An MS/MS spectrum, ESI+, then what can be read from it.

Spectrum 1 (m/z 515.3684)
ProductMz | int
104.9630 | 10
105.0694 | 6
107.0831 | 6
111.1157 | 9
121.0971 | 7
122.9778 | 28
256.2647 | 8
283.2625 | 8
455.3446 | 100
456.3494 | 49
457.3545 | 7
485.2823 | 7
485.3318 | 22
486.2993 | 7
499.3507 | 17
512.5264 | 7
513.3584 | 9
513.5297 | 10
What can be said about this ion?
Tentative composition C30H52NaO5+. RT 506 s.

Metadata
Source given for the study: animalia
Acquired on: maXis
Preparation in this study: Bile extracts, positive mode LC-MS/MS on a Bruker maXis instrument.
Method: positive mode LC-MS/MS, maXis
Material: bile
Dataset: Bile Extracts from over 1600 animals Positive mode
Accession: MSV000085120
